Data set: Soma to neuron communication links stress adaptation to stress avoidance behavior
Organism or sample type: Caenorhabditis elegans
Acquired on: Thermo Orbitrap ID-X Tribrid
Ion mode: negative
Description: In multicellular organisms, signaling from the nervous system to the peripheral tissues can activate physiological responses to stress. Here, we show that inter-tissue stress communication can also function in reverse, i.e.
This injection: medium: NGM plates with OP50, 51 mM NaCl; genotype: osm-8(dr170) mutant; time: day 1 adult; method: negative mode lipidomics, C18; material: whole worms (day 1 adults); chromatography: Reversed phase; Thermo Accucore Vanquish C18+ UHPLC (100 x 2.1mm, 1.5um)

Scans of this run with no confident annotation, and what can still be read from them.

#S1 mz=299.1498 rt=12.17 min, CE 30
217.004		1000
59.014		820 (C2H3O2-)
299.150		708 (precursor)
125.061		430 (C7H9O2-)
87.009		414 (C3H3O3-)
114.143		347
73.030		341 (C3H5O2-)
108.975		322
Result: Ion formula probably C15H23O6-. A better scan would help confirm this. The spectrum may be mixed.

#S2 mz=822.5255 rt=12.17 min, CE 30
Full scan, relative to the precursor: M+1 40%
279.233		1000 (C18H31O2-)
281.248		419 (C18H33O2-)
740.524		168 (C41H75NO8P- (loss of C2H3NaO2))
750.106		51
417.790		48
184.925		45
Result: Ion formula probably C43H78NNaO10P-. Another ion of the same compound would help confirm this.

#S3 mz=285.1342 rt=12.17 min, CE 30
59.014		1000 (C2H3O2-)
285.135		396 (precursor)
87.009		378 (C3H3O3-)
57.034		280 (C3H5O-)
283.068		271
Result: Ion C14H21O6-, likely [M-H]- of C14H22O6; structure open. The spectrum may be mixed.
Chance of each structure for C14H22O6 [M-H]-: 0.05 2-(3,7-dimethylocta-2,6-dienoxy)-3-hydroxybutanedioic acid, CC(C)=CCCC(C)=CCOC(C(=O)O)C(O)C(=O)O | 0.04 2,9-bis(2-hydroxyethyl)deca-2,8-dienedioic acid, O=C(O)C(=CCCCCC=C(CCO)C(=O)O)CCO | 0.03 CC(=O)OC1CCCCC2(O)C1OC1OC(C)(C)OC12 | 0.88 none of these

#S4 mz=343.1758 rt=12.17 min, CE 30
59.014		1000 (C2H3O2-)
156.007		278 (C6H4O5-•)
338.885		250
97.065		240 (C6H9O-)
59.064		230
215.199		209
66.894		208
Result: Ion formula probably C17H27O7-. The spectrum may be mixed.

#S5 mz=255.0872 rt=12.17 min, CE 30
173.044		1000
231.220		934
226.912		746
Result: Ion formula probably C12H15O6-. The spectrum may be mixed.

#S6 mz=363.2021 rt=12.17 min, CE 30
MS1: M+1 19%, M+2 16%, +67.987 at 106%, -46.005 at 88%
59.014		1000 (C2H3O2-)
113.061		439 (C6H9O2-)
61.989		376
57.035		359 (C3H5O-)
Result: Ion formula probably C17H31O8-.

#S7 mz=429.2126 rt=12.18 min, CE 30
59.014		1000 (C2H3O2-)
87.009		365 (C3H3O3-)
177.846		285
62.027		277
235.964		251
Result: Ion formula probably C21H33O9-. A better scan would help confirm this. The spectrum may be mixed.

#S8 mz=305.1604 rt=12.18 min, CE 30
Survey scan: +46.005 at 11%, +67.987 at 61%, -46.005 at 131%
59.014		1000 (C2H3O2-)
141.017		719
113.061		242 (C6H9O2-)
99.045		154 (C5H7O2-)
Result: Ion formula probably C14H25O7-. A better scan would help confirm this.

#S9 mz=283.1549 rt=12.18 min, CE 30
239.165		1000 (C14H23O3- (loss of CO2))
283.156		992 (precursor)
83.050		824 (C5H7O-)
81.035		565 (C5H5O-)
59.014		473 (C2H3O2-)
Result: Ion C15H23O5-, likely [M-H]- of C15H24O5; structure open. The spectrum may be mixed.

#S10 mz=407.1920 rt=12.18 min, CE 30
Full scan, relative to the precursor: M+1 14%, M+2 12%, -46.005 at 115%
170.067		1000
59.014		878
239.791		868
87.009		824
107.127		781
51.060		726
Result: Ion formula probably C18H31O10-. Another ion of the same compound would help confirm this. Much of the strong signal is not assigned to this ion.

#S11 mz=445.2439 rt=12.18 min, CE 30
59.014		1000 (C2H3O2-)
403.658		178
74.034		175
116.051		168
389.692		161
Result: Ion formula probably C22H37O9-. A better scan would help confirm this. The spectrum may be mixed.

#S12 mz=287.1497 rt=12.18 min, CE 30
59.014		1000 (C2H3O2-)
227.973		126
203.973		92
87.009		42 (C3H3O3-)
79.961		35
Result: Ion formula probably C14H23O6-. The spectrum may be mixed.

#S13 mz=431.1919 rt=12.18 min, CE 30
59.014		1000 (C2H3O2-)
87.009		379 (C3H3O3-)
57.035		325 (C3H5O-)
353.858		208
156.975		199
158.194		196
87.019		189
Result: Ion formula probably C20H31O10-. The spectrum may be mixed.

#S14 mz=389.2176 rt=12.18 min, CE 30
59.014		1000 (C2H3O2-)
298.368		60
61.972		54
63.035		53
Result: Ion formula probably C19H33O8-. The spectrum may be mixed.

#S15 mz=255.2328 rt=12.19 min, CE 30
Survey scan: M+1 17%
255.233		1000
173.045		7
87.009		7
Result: Ion formula probably C16H31O2-. A better scan would help confirm this.
